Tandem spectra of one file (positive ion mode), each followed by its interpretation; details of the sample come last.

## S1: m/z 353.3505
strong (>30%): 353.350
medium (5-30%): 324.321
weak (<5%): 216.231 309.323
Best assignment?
C22H45N2O+; most likely C22H44N2O as [M+H]+. No structure assigned. A better scan would help confirm this. (p = 0.77). Retention time: 8.4 min.
Fragment ions: 216.231 = C13H30NO+ (loss of C9H15N); 309.323 = C20H41N2+ (loss of C2H4O); 353.350 = C22H45N2O+ (precursor)
Structure candidates, most likely first: 2-(2-heptadecyl-4,5-dihydroimidazol-1-yl)ethanol, CCCCCCCCCCCCCCCCCC1=NCCN1CCO as [M+H]+ 0.39; 2-[2-(15-methylhexadecyl)-4,5-dihydroimidazol-1-yl]ethanol, CC(C)CCCCCCCCCCCCCCC1=NCCN1CCO as [M+H]+ 0.07; CCCCCCCCCCCCCCCC1=NCC[N+]1(CC)CCO as [M]+ 0.03; none of these 0.51

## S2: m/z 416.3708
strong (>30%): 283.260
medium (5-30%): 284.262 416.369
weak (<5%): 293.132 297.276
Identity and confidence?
Tentative composition C24H50NO4+. (p = 0.71). Retention time: 8.4 min.
Fragment ions: 283.260 = C18H35O2+ (loss of C6H15NO2); 297.276 = C19H37O2+ (loss of C5H13NO2); 416.369 = C24H50NO4+ (precursor)

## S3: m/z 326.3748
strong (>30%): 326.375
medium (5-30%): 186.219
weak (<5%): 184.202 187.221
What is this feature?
Composition C22H48N+; not identified further. A better scan would help confirm this. Retention time: 8.6 min.

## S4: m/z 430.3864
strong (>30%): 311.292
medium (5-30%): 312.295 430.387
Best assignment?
Tentatively bis(2-hydroxyethyl)-methyl-(2-octadecanoyloxyethyl)azanium, CCCCCCCCCCCCCCCCCC(=O)OCC[N+](C)(CCO)CCO or a related isomer (C25H52NO4, [M]+). (p = 0.62). Retention time: 8.7 min.
Fragment ions: 311.292 = C20H39O2+ (loss of C5H13NO2); 430.387 = C25H52NO4+ (precursor)
Structure candidates, most likely first: bis(2-hydroxyethyl)-methyl-(2-octadecanoyloxyethyl)azanium, CCCCCCCCCCCCCCCCCC(=O)OCC[N+](C)(CCO)CCO as [M]+ 0.62; 2-(2-prop-2-enoxyethoxy)ethyl octadecanoate, C=CCOCCOCCOC(=O)CCCCCCCCCCCCCCCCC as [M+NH4]+ 0.04; 2-[2-[2-(methylamino)ethoxy]ethoxy]ethyl octadecanoate, CCCCCCCCCCCCCCCCCC(=O)OCCOCCOCCNC as [M+H]+ 0.03; none of these 0.31

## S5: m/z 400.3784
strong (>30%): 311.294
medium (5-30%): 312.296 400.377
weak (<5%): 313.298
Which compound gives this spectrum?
Tentatively 2-hydroxyethyl-dimethyl-(2-octadecanoyloxyethyl)azanium, CCCCCCCCCCCCCCCCCC(=O)OCC[N+](C)(C)CCO or a related isomer (C24H50NO3, [M]+). (p = 0.59). Retention time: 8.9 min.
Fragment ions: 311.294 = C20H39O2+ (loss of C4H11NO); 400.377 = C24H50NO3+ (precursor)
Structure candidates for C24H50NO3 [M]+, most likely first: 2-hydroxyethyl-dimethyl-(2-octadecanoyloxyethyl)azanium, CCCCCCCCCCCCCCCCCC(=O)OCC[N+](C)(C)CCO 0.59; none of these 0.41

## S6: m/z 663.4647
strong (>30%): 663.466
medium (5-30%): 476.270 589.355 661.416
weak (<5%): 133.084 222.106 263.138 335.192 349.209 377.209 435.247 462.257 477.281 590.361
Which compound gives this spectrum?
Tentative composition C33H68NaO11+. Another ion of the same compound would help confirm this. Retention time: 8.9 min.

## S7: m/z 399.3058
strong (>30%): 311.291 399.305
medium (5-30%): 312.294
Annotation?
Tentatively 2-[2-[2-(2-tridecan-7-yloxyethoxy)ethoxy]ethoxy]ethanol, CCCCCCC(CCCCCC)OCCOCCOCCOCCO or a related isomer (C21H44O5, [M+Na]+). Another ion of the same compound would help confirm this. (p = 0.51). Retention time: 9.1 min.
Fragment ions: 311.291 = C20H39O2+ (loss of CH5NaO3); 399.305 = C21H44NaO5+ (precursor)

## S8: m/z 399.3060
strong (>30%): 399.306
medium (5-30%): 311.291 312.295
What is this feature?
Tentatively 2-[2-[2-(2-tridecan-7-yloxyethoxy)ethoxy]ethoxy]ethanol, CCCCCCC(CCCCCC)OCCOCCOCCOCCO or a related isomer (C21H44O5, [M+Na]+). Class: Organooxygen compounds. Another ion of the same compound would help confirm this. (p = 0.52). Retention time: 9.1 min.
Fragment ions: 311.291 = C20H39O2+ (loss of CH5NaO3); 399.306 = C21H44NaO5+ (precursor)

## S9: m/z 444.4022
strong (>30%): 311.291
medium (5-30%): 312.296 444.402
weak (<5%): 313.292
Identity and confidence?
Tentative composition C26H54NO4+. (p = 0.68). Retention time: 9.2 min.
Fragment ions: 311.291 = C20H39O2+ (loss of C6H15NO2); 313.292 = C23H37+ (loss of C3H17NO4); 444.402 = C26H54NO4+ (precursor)
Structure candidates for C26H54NO4 [M]+, most likely first: CCCCCCCCCCCCCCCCCC(=O)OCC[N+](C)(C)CCOCCO (in silico) 0.11; none of these 0.89

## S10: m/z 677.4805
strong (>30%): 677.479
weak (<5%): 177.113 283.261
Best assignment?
Tentatively CCCCCCCCCCCCCCOCCOCCOCCOCCOCCOCCOCCOCCOCCOCCO or a related isomer (C34H70O11, [M+Na]+). Another ion of the same compound would help confirm this. (p = 0.50). Retention time: 9.3 min.
Fragment ions: 177.113 = C8H17O4+; 283.261 = C18H35O2+; 677.479 = C34H70NaO11+ (precursor)

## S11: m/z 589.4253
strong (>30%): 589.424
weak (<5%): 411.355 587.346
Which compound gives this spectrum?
Tentative composition C32H61O9+. A better scan would help confirm this. Retention time: 9.4 min.

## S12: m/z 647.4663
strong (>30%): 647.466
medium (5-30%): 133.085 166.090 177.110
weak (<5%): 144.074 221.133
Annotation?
C33H68NaO10+; most likely C33H68O10 as [M+Na]+. No structure assigned. Another ion of the same compound would help confirm this. (p = 0.82). Retention time: 9.7 min.
Fragment ions: 133.085 = C6H13O3+; 177.110 = C8H17O4+; 221.133 = C17H17+; 647.466 = C33H68NaO10+ (precursor)

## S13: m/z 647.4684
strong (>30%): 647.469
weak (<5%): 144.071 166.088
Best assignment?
Tentative composition C33H68NaO10+. A better scan would help confirm this. Retention time: 9.8 min.

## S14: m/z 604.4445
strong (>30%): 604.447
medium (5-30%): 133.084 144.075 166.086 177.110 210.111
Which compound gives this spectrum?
C31H64NaO9+; most likely C31H64O9 as [M+Na]+. No structure assigned. The selected precursor is its M+1 isotope peak. (p = 0.70). Retention time: 9.8 min.

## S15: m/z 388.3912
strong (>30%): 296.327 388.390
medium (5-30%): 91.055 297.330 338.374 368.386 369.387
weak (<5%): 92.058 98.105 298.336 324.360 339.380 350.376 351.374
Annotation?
Composition C27H50N+; not identified further. A better scan would help confirm this. Retention time: 9.8 min.

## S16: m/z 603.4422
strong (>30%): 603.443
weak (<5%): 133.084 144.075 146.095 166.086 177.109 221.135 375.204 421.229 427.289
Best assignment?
Tentative composition C31H64NaO9+. A better scan would help confirm this. Retention time: 9.8 min.

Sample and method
Source given for the study: Homo sapiens
Mass spectrometer: maXis
Preparation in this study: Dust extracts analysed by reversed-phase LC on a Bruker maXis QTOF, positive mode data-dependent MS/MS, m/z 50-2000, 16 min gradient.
Health: no asthma
Material: child mattress dust
Dataset: Mattress Dust
Repository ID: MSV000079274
